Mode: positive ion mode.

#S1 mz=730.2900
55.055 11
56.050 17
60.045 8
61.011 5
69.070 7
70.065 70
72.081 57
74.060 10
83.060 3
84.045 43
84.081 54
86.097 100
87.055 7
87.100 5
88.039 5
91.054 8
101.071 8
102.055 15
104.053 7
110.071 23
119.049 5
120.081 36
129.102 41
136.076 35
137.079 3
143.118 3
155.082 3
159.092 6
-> Low-mass fragments fit 159.092 C10H11N2+, 136.076 C8H10NO+, 129.102 C6H13N2O+, 120.081 C8H10N+, 110.071 C5H8N3+, 102.055 C4H8NO2+, 101.071 C4H9N2O+, 91.054 C7H7+, 87.055 C3H7N2O+, 86.097 C5H12N+, 84.081 C5H10N+, 84.045 C4H6NO+, 74.060 C3H8NO+, 72.081 C4H10N+, 70.065 C4H8N+, 69.070 C5H9+, 60.045 C2H6NO+, 56.050 C3H6N+, 55.055 C4H7+. No confident formula. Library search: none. RT 4.5 min.

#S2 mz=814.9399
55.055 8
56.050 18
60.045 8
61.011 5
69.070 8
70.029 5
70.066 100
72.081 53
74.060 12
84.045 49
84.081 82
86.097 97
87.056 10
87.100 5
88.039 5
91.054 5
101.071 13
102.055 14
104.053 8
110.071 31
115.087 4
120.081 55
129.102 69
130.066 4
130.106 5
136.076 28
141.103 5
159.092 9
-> Low-mass fragments fit 159.092 C10H11N2+, 141.103 C7H13N2O+, 136.076 C8H10NO+, 129.102 C6H13N2O+, 120.081 C8H10N+, 110.071 C5H8N3+, 102.055 C4H8NO2+, 101.071 C4H9N2O+, 91.054 C7H7+, 87.056 C3H7N2O+, 86.097 C5H12N+, 84.081 C5H10N+, 84.045 C4H6NO+, 74.060 C3H8NO+, 72.081 C4H10N+, 70.066 C4H8N+, 69.070 C5H9+, 60.045 C2H6NO+, 56.050 C3H6N+, 55.055 C4H7+. No confident formula. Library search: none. RT 4.2 min.

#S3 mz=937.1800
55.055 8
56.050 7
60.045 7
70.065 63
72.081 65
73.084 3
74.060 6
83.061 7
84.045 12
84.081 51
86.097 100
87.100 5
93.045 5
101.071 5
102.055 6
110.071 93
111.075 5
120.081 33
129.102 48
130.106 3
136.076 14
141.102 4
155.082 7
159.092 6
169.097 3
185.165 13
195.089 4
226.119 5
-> Low-mass fragments fit 159.092 C10H11N2+, 155.082 C7H11N2O2+, 136.076 C8H10NO+, 129.102 C6H13N2O+, 120.081 C8H10N+, 110.071 C5H8N3+, 102.055 C4H8NO2+, 101.071 C4H9N2O+, 93.045 C5H5N2+, 86.097 C5H12N+, 84.081 C5H10N+, 84.045 C4H6NO+, 83.061 C4H7N2+, 74.060 C3H8NO+, 72.081 C4H10N+, 70.065 C4H8N+, 60.045 C2H6NO+, 56.050 C3H6N+, 55.055 C4H7+. No confident formula. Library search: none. RT 4.4 min.

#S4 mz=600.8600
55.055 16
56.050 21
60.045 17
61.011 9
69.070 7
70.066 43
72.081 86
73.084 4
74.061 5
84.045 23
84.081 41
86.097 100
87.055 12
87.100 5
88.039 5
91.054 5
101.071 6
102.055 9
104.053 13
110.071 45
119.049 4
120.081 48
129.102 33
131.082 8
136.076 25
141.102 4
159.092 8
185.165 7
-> Low-mass fragments fit 159.092 C10H11N2+, 136.076 C8H10NO+, 131.082 C5H11N2O2+, 129.102 C6H13N2O+, 120.081 C8H10N+, 110.071 C5H8N3+, 102.055 C4H8NO2+, 101.071 C4H9N2O+, 91.054 C7H7+, 87.055 C3H7N2O+, 86.097 C5H12N+, 84.081 C5H10N+, 84.045 C4H6NO+, 72.081 C4H10N+, 70.066 C4H8N+, 69.070 C5H9+, 60.045 C2H6NO+, 56.050 C3H6N+, 55.055 C4H7+. No confident formula. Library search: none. RT 4.7 min.

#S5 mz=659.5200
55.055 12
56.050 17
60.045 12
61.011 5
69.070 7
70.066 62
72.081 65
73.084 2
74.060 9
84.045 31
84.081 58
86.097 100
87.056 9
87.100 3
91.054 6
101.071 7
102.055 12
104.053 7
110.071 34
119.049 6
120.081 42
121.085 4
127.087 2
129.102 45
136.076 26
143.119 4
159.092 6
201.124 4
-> Low-mass fragments fit 159.092 C10H11N2+, 136.076 C8H10NO+, 129.102 C6H13N2O+, 120.081 C8H10N+, 110.071 C5H8N3+, 102.055 C4H8NO2+, 101.071 C4H9N2O+, 91.054 C7H7+, 87.056 C3H7N2O+, 86.097 C5H12N+, 84.081 C5H10N+, 84.045 C4H6NO+, 74.060 C3H8NO+, 72.081 C4H10N+, 70.066 C4H8N+, 69.070 C5H9+, 60.045 C2H6NO+, 56.050 C3H6N+, 55.055 C4H7+. Tentative formulas, best first: C36H71N2O8+ (score 0.18, explains 91%). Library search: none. RT 4.6 min.

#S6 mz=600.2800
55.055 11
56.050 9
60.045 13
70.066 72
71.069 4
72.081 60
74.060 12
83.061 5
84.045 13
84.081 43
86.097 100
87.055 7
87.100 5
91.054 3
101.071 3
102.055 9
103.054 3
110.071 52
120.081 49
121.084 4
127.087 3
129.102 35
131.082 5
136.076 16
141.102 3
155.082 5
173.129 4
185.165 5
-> Ion formula probably C28H38N7O8+. The call may need more than this one scan. Confidence 0.51. RT 4.5 min.
Peak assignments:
- m/z 185.165 C10H21N2O+
- m/z 155.082 C7H11N2O2+
- m/z 136.076 C8H10NO+
- m/z 131.082 C5H11N2O2+
- m/z 129.102 C6H13N2O+
- m/z 120.081 C8H10N+
- m/z 110.071 C5H8N3+
- m/z 102.055 C4H8NO2+
- m/z 87.055 C3H7N2O+
- m/z 86.097 C5H12N+
- m/z 84.081 C5H10N+
- m/z 84.045 C4H6NO+
- m/z 83.061 C4H7N2+
- m/z 74.060 C3H8NO+
- m/z 72.081 C4H10N+
- m/z 70.066 C4H8N+
- m/z 60.045 C2H6NO+
- m/z 56.050 C3H6N+
- m/z 55.055 C4H7+

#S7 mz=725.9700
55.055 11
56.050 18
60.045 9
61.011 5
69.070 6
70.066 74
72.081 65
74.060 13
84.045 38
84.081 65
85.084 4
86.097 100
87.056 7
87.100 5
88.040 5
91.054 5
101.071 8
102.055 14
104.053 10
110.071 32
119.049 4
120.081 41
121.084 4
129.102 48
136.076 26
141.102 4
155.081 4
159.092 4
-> Low-mass fragments fit 136.076 C8H10NO+, 129.102 C6H13N2O+, 120.081 C8H10N+, 110.071 C5H8N3+, 102.055 C4H8NO2+, 101.071 C4H9N2O+, 91.054 C7H7+, 88.040 C3H6NO2+, 87.056 C3H7N2O+, 86.097 C5H12N+, 84.081 C5H10N+, 84.045 C4H6NO+, 74.060 C3H8NO+, 72.081 C4H10N+, 70.066 C4H8N+, 69.070 C5H9+, 60.045 C2H6NO+, 56.050 C3H6N+, 55.055 C4H7+. No confident formula. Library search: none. RT 4.5 min.

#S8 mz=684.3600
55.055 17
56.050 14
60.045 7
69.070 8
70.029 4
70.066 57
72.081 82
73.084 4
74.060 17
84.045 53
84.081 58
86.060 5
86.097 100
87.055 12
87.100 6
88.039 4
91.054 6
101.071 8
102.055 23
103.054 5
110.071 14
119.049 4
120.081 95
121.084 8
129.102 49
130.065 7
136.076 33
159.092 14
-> Low-mass fragments fit 159.092 C10H11N2+, 136.076 C8H10NO+, 130.065 C9H8N+, 129.102 C6H13N2O+, 120.081 C8H10N+, 110.071 C5H8N3+, 103.054 C8H7+, 102.055 C4H8NO2+, 101.071 C4H9N2O+, 91.054 C7H7+, 87.055 C3H7N2O+, 86.097 C5H12N+, 86.060 C4H8NO+, 84.081 C5H10N+, 84.045 C4H6NO+, 74.060 C3H8NO+, 72.081 C4H10N+, 70.066 C4H8N+, 69.070 C5H9+, 60.045 C2H6NO+, 56.050 C3H6N+, 55.055 C4H7+. No confident formula. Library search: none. RT 4.1 min.

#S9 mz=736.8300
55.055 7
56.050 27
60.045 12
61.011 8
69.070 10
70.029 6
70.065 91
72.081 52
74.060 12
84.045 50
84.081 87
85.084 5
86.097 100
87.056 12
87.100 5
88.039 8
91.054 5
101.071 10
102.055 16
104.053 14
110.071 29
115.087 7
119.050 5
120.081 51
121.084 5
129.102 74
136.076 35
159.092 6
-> Low-mass fragments fit 159.092 C10H11N2+, 136.076 C8H10NO+, 129.102 C6H13N2O+, 120.081 C8H10N+, 115.087 C5H11N2O+, 110.071 C5H8N3+, 102.055 C4H8NO2+, 101.071 C4H9N2O+, 91.054 C7H7+, 88.039 C3H6NO2+, 87.056 C3H7N2O+, 86.097 C5H12N+, 84.081 C5H10N+, 84.045 C4H6NO+, 74.060 C3H8NO+, 72.081 C4H10N+, 70.065 C4H8N+, 70.029 C3H4NO+, 69.070 C5H9+, 60.045 C2H6NO+, 56.050 C3H6N+, 55.055 C4H7+. No confident formula. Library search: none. RT 4.0 min.

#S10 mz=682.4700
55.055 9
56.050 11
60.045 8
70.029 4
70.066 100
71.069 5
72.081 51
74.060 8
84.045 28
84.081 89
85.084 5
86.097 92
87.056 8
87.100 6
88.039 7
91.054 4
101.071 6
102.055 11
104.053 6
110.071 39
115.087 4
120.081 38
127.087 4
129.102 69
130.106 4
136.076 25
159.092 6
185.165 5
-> Low-mass fragments fit 159.092 C10H11N2+, 136.076 C8H10NO+, 129.102 C6H13N2O+, 120.081 C8H10N+, 110.071 C5H8N3+, 102.055 C4H8NO2+, 101.071 C4H9N2O+, 88.039 C3H6NO2+, 87.056 C3H7N2O+, 86.097 C5H12N+, 84.081 C5H10N+, 84.045 C4H6NO+, 74.060 C3H8NO+, 72.081 C4H10N+, 70.066 C4H8N+, 60.045 C2H6NO+, 56.050 C3H6N+, 55.055 C4H7+. No confident formula. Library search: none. RT 4.0 min.

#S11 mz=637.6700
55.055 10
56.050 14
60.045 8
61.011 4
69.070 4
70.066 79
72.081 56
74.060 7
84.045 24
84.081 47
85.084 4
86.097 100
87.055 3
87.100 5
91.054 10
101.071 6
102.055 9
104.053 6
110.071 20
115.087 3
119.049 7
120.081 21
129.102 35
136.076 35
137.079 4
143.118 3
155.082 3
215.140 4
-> Low-mass fragments fit 136.076 C8H10NO+, 129.102 C6H13N2O+, 120.081 C8H10N+, 110.071 C5H8N3+, 102.055 C4H8NO2+, 101.071 C4H9N2O+, 91.054 C7H7+, 86.097 C5H12N+, 84.081 C5H10N+, 84.045 C4H6NO+, 74.060 C3H8NO+, 72.081 C4H10N+, 70.066 C4H8N+, 60.045 C2H6NO+, 56.050 C3H6N+, 55.055 C4H7+. No confident formula. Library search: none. RT 4.4 min.

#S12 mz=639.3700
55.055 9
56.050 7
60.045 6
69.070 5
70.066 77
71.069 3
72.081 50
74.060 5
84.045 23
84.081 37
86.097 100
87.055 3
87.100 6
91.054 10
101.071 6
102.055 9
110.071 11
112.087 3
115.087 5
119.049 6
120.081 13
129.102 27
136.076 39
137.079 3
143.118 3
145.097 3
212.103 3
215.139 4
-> Low-mass fragments fit 136.076 C8H10NO+, 129.102 C6H13N2O+, 120.081 C8H10N+, 110.071 C5H8N3+, 102.055 C4H8NO2+, 101.071 C4H9N2O+, 91.054 C7H7+, 86.097 C5H12N+, 84.081 C5H10N+, 84.045 C4H6NO+, 72.081 C4H10N+, 70.066 C4H8N+, 60.045 C2H6NO+, 56.050 C3H6N+, 55.055 C4H7+. Tentative formulas, best first: C29H55N2O13+ (score 0.22, explains 93%). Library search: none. RT 4.3 min.

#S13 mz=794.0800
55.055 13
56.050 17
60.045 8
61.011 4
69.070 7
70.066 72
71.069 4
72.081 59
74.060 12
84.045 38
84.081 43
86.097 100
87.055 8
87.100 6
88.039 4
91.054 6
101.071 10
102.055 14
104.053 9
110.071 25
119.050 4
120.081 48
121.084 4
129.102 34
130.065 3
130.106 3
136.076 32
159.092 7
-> Low-mass fragments fit 159.092 C10H11N2+, 136.076 C8H10NO+, 129.102 C6H13N2O+, 120.081 C8H10N+, 110.071 C5H8N3+, 102.055 C4H8NO2+, 101.071 C4H9N2O+, 91.054 C7H7+, 87.055 C3H7N2O+, 86.097 C5H12N+, 84.081 C5H10N+, 84.045 C4H6NO+, 74.060 C3H8NO+, 72.081 C4H10N+, 70.066 C4H8N+, 69.070 C5H9+, 60.045 C2H6NO+, 56.050 C3H6N+, 55.055 C4H7+. No confident formula. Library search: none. RT 4.9 min.

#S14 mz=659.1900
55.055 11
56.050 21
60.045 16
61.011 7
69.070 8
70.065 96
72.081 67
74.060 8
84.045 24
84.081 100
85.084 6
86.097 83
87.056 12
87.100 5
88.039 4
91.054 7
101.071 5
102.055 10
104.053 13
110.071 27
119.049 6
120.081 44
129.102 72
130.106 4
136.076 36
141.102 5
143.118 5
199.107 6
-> Low-mass fragments fit 141.102 C7H13N2O+, 136.076 C8H10NO+, 129.102 C6H13N2O+, 120.081 C8H10N+, 110.071 C5H8N3+, 102.055 C4H8NO2+, 91.054 C7H7+, 87.056 C3H7N2O+, 86.097 C5H12N+, 84.081 C5H10N+, 84.045 C4H6NO+, 74.060 C3H8NO+, 72.081 C4H10N+, 70.065 C4H8N+, 69.070 C5H9+, 60.045 C2H6NO+, 56.050 C3H6N+, 55.055 C4H7+. Tentative formulas, best first: C22H35N4O19+ (score 0.21, explains 94%). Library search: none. RT 4.3 min.

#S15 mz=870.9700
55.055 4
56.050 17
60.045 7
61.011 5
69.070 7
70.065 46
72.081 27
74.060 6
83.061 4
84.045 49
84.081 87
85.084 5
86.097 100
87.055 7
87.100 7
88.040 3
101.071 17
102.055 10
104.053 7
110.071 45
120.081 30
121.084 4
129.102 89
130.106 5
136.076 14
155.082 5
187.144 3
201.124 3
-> Low-mass fragments fit 136.076 C8H10NO+, 129.102 C6H13N2O+, 120.081 C8H10N+, 110.071 C5H8N3+, 102.055 C4H8NO2+, 101.071 C4H9N2O+, 87.055 C3H7N2O+, 86.097 C5H12N+, 84.081 C5H10N+, 84.045 C4H6NO+, 74.060 C3H8NO+, 72.081 C4H10N+, 70.065 C4H8N+, 69.070 C5H9+, 60.045 C2H6NO+, 56.050 C3H6N+. No confident formula. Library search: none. RT 4.0 min.

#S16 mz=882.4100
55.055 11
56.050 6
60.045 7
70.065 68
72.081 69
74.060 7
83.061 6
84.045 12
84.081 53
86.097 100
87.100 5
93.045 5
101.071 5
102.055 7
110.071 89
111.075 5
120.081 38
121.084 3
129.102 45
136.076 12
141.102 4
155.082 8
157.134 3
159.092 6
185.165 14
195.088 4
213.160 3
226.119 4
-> Low-mass fragments fit 159.092 C10H11N2+, 155.082 C7H11N2O2+, 136.076 C8H10NO+, 129.102 C6H13N2O+, 120.081 C8H10N+, 110.071 C5H8N3+, 102.055 C4H8NO2+, 86.097 C5H12N+, 84.081 C5H10N+, 84.045 C4H6NO+, 83.061 C4H7N2+, 74.060 C3H8NO+, 72.081 C4H10N+, 70.065 C4H8N+, 60.045 C2H6NO+, 56.050 C3H6N+, 55.055 C4H7+. No confident formula. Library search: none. RT 4.4 min.

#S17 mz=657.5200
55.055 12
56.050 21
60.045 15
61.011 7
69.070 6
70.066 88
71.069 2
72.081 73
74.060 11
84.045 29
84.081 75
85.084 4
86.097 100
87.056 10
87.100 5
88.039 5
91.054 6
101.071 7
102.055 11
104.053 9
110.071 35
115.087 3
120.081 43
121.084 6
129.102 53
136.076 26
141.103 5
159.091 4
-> Tentative formulas, best first: C40H69N2O5+ (score 0.57, explains 86%). Assuming C40H69N2O5+: assigned ions: 159.091 C10H11N2+, 141.103 C7H13N2O+, 136.076 C8H10NO+, 129.102 C6H13N2O+, 120.081 C8H10N+, 102.055 C4H8NO2+, 101.071 C4H9N2O+, 91.054 C7H7+, 88.039 C3H6NO2+, 87.056 C3H7N2O+, 86.097 C5H12N+, 84.081 C5H10N+, 84.045 C4H6NO+, 74.060 C3H8NO+, 72.081 C4H10N+, 70.066 C4H8N+, 69.070 C5H9+, 60.045 C2H6NO+, 56.050 C3H6N+, 55.055 C4H7+. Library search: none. RT 4.5 min.

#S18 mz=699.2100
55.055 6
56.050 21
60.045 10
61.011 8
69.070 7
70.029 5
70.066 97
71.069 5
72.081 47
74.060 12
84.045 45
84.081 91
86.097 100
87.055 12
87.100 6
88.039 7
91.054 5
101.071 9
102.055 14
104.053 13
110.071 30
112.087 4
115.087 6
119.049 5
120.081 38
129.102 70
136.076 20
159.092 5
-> Low-mass fragments fit 159.092 C10H11N2+, 136.076 C8H10NO+, 129.102 C6H13N2O+, 120.081 C8H10N+, 115.087 C5H11N2O+, 110.071 C5H8N3+, 102.055 C4H8NO2+, 101.071 C4H9N2O+, 91.054 C7H7+, 88.039 C3H6NO2+, 87.055 C3H7N2O+, 86.097 C5H12N+, 84.081 C5H10N+, 84.045 C4H6NO+, 74.060 C3H8NO+, 72.081 C4H10N+, 70.066 C4H8N+, 69.070 C5H9+, 60.045 C2H6NO+, 56.050 C3H6N+, 55.055 C4H7+. Tentative formulas, best first: C27H35N6O16+ (score 0.15, explains 94%). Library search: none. RT 4.0 min.

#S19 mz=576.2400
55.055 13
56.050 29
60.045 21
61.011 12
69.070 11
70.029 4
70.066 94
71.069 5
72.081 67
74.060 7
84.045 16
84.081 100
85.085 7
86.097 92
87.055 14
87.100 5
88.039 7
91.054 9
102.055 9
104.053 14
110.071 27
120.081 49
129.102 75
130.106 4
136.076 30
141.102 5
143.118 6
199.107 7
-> Low-mass fragments fit 143.118 C7H15N2O+, 136.076 C8H10NO+, 129.102 C6H13N2O+, 120.081 C8H10N+, 110.071 C5H8N3+, 102.055 C4H8NO2+, 91.054 C7H7+, 88.039 C3H6NO2+, 87.055 C3H7N2O+, 86.097 C5H12N+, 84.081 C5H10N+, 84.045 C4H6NO+, 74.060 C3H8NO+, 72.081 C4H10N+, 70.066 C4H8N+, 69.070 C5H9+, 60.045 C2H6NO+, 56.050 C3H6N+, 55.055 C4H7+. Tentative formulas, best first: C24H38N3O13+ (score 0.29, explains 93%). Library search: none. RT 4.3 min.

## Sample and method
Organism: Mus musculus
Instrument: Q Exactive
Sample: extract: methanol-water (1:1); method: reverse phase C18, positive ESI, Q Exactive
Study: ABX 3D Mouse Plates 1-16
